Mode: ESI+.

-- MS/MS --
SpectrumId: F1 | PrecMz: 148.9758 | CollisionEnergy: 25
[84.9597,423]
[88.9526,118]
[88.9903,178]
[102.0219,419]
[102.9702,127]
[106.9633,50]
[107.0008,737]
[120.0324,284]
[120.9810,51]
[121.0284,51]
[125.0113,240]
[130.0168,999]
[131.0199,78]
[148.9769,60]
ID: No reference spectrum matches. No formula scored well. Neutral losses: CH2O2 + H2O to 84.9597. The spectrum may be mixed. tR 78 s.

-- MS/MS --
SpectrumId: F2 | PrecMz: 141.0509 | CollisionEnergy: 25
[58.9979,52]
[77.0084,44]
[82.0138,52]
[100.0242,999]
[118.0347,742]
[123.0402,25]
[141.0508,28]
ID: Reads as magnesium adduct ion (MgC4H9N2O2+). (p = 0.76). tR 78 s.

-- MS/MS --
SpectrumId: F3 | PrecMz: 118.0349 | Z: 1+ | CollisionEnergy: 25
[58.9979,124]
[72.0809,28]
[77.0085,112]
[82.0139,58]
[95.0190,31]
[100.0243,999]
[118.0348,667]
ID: Reads as magnesium adduct ion (MgC2H8NO3+). (p = 0.90). tR 81 s.

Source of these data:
Organism: Homo sapiens
Mass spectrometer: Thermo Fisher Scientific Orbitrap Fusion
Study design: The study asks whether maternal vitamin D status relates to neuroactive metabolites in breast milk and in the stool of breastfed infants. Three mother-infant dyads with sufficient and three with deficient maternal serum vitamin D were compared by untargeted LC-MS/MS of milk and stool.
This injection: extract: methanol; material: infant stool; clinical group: maternal vitamin D deficient (25-D <20 ng/mL); vitamin d status: Low; chromatography: Reversed phase; Phenomenex Luna C18 (100 mm x 1 mm, 3-micron, 100 angstrom Pore)
Study: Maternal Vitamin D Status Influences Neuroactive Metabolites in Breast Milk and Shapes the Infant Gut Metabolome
